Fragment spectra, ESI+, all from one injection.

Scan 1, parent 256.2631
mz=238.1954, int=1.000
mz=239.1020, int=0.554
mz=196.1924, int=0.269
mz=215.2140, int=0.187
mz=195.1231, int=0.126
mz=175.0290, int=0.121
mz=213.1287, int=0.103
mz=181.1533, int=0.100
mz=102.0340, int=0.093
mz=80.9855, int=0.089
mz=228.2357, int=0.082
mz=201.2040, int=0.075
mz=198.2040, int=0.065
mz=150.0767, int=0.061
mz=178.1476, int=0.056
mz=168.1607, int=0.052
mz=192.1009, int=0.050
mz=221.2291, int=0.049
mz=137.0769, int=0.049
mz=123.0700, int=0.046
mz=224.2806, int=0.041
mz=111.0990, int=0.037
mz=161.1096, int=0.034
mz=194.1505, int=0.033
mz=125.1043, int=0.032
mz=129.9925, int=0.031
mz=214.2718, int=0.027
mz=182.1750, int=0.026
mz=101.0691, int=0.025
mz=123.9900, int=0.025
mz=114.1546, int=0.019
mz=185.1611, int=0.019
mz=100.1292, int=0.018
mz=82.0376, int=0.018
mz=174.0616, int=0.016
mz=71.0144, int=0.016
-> Ion formula probably C16H34NO+. A better scan would help confirm this. Some main peaks are unassigned, so the spectrum may be mixed. Eluted at 1858 s.

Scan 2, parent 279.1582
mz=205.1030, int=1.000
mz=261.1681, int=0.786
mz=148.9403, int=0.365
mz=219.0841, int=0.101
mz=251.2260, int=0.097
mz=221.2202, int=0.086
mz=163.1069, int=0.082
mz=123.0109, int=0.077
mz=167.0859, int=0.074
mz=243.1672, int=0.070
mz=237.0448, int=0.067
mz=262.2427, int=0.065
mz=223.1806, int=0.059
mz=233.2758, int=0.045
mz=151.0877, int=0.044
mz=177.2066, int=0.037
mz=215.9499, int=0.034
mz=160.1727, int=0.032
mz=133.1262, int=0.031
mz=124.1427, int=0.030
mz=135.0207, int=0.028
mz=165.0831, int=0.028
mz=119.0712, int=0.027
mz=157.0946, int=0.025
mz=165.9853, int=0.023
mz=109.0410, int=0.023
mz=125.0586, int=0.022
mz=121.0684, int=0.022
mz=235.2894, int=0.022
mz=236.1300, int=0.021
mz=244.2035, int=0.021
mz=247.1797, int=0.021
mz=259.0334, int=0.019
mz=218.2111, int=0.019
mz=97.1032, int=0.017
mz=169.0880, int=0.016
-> Ion formula probably C16H23O4+. Some main peaks are unassigned, so the spectrum may be mixed. Eluted at 1875 s.

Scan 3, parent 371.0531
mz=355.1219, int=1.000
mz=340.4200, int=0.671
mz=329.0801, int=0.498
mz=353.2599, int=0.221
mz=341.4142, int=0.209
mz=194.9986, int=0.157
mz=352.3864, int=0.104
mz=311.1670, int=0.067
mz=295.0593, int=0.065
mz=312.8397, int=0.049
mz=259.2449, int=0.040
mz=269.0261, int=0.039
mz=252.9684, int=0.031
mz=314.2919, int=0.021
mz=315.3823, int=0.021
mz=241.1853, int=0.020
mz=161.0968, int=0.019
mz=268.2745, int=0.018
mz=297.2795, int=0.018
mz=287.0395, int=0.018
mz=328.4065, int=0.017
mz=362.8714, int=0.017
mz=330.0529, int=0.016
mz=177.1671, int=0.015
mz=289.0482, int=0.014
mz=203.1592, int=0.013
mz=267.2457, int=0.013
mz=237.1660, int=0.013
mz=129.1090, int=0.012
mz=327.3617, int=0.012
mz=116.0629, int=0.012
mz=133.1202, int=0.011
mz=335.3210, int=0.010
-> Reads as metal adduct ion. A better scan would help confirm this. Estimated probability 0.76. Eluted at 1855 s.

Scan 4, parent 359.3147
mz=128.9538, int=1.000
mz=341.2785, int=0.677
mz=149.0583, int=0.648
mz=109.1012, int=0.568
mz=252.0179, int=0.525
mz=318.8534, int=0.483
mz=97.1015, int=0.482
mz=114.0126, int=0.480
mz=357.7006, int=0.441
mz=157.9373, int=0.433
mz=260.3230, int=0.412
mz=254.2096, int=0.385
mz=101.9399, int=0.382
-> Ion formula probably C21H43O4+. Eluted at 1842 s.

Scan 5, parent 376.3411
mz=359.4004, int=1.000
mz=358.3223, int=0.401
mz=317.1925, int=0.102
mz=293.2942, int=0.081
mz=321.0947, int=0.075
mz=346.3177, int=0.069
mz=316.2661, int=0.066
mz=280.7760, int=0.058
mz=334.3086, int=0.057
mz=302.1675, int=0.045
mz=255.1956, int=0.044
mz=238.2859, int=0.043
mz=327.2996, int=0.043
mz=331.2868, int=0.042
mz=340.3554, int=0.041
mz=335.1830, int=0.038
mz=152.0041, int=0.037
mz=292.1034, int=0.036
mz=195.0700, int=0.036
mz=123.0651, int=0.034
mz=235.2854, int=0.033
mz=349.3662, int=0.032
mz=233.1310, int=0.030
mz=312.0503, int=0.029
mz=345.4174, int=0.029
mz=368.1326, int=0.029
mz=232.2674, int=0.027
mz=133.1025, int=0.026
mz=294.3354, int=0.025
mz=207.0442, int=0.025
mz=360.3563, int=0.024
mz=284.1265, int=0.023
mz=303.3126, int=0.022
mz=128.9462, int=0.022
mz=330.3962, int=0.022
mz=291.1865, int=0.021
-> Ion formula probably C21H46NO4+. A better scan would help confirm this. Eluted at 1845 s.

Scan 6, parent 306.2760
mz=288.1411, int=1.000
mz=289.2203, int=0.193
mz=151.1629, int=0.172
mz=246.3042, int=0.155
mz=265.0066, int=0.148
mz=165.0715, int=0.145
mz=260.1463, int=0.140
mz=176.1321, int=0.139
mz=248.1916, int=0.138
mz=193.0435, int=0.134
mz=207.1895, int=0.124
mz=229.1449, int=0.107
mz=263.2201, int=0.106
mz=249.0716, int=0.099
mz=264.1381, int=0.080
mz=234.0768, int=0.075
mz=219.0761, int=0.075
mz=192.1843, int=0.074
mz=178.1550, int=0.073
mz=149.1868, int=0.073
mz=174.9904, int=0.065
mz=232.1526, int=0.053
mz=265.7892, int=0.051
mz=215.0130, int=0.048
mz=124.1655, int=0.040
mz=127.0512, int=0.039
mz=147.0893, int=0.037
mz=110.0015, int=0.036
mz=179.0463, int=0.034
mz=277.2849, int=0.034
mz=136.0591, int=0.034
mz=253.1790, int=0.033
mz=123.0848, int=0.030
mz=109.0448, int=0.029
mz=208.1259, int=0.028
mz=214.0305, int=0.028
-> Ion formula probably C18H37NNaO+. Another ion of the same compound would help confirm this. Some main peaks are unassigned, so the spectrum may be mixed. Eluted at 1836 s.

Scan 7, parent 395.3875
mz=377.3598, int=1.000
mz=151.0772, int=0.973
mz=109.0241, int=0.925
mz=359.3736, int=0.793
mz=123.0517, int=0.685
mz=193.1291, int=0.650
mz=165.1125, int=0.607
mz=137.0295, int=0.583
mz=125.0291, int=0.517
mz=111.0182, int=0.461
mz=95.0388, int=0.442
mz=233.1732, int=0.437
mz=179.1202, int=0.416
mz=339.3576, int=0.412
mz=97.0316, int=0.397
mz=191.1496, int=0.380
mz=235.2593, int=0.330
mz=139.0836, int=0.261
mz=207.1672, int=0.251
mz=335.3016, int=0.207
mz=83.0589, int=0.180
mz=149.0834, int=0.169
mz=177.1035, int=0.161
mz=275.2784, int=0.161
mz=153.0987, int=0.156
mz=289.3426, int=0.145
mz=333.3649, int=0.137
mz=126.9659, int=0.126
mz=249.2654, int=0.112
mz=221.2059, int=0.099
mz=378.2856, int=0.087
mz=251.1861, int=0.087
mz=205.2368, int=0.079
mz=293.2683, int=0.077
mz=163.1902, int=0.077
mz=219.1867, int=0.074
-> Ion formula C26H51O2+; adduct and structure open. A better scan would help confirm this. Some main peaks are unassigned, so the spectrum may be mixed. Eluted at 1838 s.

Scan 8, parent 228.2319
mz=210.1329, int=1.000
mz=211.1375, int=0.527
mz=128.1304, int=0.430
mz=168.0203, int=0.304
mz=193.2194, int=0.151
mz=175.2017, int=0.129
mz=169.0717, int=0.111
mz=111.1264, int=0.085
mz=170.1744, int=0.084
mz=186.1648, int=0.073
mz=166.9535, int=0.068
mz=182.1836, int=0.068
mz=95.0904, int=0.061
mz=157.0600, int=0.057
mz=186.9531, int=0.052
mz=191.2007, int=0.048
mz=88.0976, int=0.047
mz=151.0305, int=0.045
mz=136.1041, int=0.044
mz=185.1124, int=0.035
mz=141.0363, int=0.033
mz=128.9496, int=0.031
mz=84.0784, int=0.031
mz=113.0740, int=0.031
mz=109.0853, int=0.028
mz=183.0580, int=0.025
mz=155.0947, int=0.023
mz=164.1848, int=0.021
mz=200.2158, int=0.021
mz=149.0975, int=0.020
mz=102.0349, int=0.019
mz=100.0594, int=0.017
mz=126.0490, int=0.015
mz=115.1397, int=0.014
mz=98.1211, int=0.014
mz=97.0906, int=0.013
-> Ion formula probably C14H30NO+. A better scan would help confirm this. Some main peaks are unassigned, so the spectrum may be mixed. Eluted at 1822 s.

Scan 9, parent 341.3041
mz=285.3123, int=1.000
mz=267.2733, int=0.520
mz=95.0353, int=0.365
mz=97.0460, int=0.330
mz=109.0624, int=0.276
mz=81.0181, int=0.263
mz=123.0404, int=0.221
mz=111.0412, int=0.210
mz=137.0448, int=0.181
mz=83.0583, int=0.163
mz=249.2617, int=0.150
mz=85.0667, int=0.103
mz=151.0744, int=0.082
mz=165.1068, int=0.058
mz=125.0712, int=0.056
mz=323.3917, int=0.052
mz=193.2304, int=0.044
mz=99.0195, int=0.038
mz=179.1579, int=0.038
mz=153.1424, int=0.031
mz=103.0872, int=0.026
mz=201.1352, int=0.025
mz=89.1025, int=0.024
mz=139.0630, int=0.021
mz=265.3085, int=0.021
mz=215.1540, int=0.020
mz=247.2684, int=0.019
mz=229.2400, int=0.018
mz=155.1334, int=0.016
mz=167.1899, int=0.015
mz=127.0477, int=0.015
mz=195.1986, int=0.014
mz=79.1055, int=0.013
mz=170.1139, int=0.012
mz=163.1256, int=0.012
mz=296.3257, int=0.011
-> Ion formula probably C21H41O3+. A better scan would help confirm this. Some main peaks are unassigned, so the spectrum may be mixed. Eluted at 1839 s.

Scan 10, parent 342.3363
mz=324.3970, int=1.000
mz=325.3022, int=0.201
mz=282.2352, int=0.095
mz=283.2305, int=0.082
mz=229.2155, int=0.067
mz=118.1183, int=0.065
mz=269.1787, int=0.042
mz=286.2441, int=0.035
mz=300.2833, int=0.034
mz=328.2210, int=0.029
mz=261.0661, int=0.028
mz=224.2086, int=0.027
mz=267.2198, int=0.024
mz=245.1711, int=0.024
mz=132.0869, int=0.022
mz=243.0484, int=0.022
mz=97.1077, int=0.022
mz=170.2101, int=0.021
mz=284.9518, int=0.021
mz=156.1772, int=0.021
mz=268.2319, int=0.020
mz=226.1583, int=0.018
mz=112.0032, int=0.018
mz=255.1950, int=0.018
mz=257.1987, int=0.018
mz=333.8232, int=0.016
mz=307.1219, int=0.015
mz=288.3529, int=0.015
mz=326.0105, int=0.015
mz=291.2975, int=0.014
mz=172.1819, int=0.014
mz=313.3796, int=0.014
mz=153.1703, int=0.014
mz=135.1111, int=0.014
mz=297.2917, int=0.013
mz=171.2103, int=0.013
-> Ion formula probably C21H44NO2+. Some main peaks are unassigned, so the spectrum may be mixed. Eluted at 1821 s.

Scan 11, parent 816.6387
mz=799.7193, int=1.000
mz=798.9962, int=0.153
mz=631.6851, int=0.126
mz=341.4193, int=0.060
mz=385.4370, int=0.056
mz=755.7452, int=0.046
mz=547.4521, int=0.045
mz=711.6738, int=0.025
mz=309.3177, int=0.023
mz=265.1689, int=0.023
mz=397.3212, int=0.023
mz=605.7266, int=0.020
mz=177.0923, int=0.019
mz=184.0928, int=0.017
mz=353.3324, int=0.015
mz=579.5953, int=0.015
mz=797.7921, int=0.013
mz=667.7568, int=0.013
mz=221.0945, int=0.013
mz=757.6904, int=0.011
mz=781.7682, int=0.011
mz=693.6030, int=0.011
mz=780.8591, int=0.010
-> Ion formula C42H90NO13+; adduct and structure open. A better scan would help confirm this. Some main peaks are unassigned, so the spectrum may be mixed. Eluted at 1872 s.

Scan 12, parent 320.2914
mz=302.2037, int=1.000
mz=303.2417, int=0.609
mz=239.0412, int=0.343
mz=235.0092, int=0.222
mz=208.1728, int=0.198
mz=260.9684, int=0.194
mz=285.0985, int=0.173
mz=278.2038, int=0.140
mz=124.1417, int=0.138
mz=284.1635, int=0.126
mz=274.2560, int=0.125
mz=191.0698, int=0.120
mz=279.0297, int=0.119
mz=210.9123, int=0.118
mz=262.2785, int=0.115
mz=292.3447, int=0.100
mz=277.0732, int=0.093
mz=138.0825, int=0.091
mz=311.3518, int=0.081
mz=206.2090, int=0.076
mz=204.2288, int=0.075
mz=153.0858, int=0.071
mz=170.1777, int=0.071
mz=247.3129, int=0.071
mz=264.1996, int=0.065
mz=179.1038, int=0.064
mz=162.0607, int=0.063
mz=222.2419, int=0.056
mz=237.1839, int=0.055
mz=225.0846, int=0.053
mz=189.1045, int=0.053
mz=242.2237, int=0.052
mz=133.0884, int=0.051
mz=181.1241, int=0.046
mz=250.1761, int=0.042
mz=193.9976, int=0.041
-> Ion formula probably C19H39NNaO+. Another ion of the same compound would help confirm this. Eluted at 1847 s.

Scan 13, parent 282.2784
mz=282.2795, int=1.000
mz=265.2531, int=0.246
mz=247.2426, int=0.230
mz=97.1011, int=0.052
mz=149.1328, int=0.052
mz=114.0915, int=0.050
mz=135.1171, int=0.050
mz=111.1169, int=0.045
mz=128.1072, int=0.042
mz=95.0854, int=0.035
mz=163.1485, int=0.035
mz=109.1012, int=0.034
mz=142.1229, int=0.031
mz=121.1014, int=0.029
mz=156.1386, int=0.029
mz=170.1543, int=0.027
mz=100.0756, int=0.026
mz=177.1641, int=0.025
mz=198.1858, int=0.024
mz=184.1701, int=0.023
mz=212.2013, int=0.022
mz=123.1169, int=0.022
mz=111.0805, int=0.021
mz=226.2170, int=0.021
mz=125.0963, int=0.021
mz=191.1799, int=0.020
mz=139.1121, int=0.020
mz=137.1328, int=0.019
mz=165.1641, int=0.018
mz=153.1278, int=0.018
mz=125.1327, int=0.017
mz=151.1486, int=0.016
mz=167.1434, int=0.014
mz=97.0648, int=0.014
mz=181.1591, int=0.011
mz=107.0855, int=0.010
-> A weak lead: FA 18:1 amide, C18H35NO, [M+H]+. Estimated probability 0.56. Eluted at 1867 s.
Fragment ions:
- 95.0854: C7H11+
- 97.0648: C6H9O+
- 97.1011: C7H13+
- 100.0756: C5H10NO+
- 107.0855: C8H11+
- 109.1012: C8H13+
- 111.0805: C7H11O+
- 111.1169: C8H15+
- 114.0915: C6H12NO+
- 121.1014: C9H13+
- 123.1169: C9H15+
- 125.0963: C8H13O+
- 125.1327: C9H17+
- 128.1072: C7H14NO+
- 135.1171: C10H15+
- 137.1328: C10H17+
- 139.1121: C9H15O+
- 142.1229: C8H16NO+
- 149.1328: C11H17+
- 151.1486: C11H19+
- 153.1278: C10H17O+
- 156.1386: C9H18NO+
- 165.1641: C12H21+
- 167.1434: C11H19O+
- 170.1543: C10H20NO+
- 181.1591: C12H21O+
- 184.1701: C11H22NO+ (loss of C7H14)
- 198.1858: C12H24NO+ (loss of C6H12)
- 212.2013: C13H26NO+ (loss of C5H10)
- 226.2170: C14H28NO+ (loss of C4H8)
- 247.2426: C18H31+ (loss of H2O + NH3)
- 265.2531: C18H33O+ (loss of NH3)
- 282.2795: C18H36NO+ precursor

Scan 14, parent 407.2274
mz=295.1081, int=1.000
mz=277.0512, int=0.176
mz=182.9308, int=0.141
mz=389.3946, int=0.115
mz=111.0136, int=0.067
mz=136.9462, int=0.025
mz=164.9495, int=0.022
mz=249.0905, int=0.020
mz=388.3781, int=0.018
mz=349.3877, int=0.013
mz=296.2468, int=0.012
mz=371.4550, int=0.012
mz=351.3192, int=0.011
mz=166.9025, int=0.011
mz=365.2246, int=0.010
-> Ion formula C20H39O4S2+; adduct and structure open. A better scan would help confirm this. Some main peaks are unassigned, so the spectrum may be mixed. Eluted at 1861 s.

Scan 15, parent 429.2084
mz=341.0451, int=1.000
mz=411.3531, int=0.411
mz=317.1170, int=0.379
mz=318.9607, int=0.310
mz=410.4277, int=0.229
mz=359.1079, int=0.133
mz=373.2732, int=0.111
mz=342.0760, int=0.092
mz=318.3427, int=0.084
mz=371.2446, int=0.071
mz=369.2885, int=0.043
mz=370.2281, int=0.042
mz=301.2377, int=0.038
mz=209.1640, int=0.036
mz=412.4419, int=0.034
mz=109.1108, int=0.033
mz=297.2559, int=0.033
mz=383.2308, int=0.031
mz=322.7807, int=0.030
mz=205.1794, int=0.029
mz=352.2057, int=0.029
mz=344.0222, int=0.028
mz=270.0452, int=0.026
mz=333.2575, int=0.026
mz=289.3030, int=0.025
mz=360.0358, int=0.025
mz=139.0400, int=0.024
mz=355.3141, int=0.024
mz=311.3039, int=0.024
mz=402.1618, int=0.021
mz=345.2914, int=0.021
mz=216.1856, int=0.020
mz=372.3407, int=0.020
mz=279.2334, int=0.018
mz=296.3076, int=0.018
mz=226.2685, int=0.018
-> Ion formula C20H38NaO4S2+; adduct and structure open. Another ion of the same compound would help confirm this. Eluted at 1864 s.

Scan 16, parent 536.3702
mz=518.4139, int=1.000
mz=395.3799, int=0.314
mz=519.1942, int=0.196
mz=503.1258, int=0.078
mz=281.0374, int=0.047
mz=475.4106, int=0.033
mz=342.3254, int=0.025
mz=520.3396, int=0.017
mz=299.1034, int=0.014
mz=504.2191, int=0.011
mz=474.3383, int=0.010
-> Ion formula C27H55NO7P+; adduct and structure open. A better scan would help confirm this. Some main peaks are unassigned, so the spectrum may be mixed. Eluted at 1814 s.

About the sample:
Sample origin: Homo sapiens
Mass spectrometer: LTQ Orbitrap Velos
Material: Calu-3 2B4 cells
Treatment: mock infection
Method: lipidomics, positive mode
Time: 0 hours
Title: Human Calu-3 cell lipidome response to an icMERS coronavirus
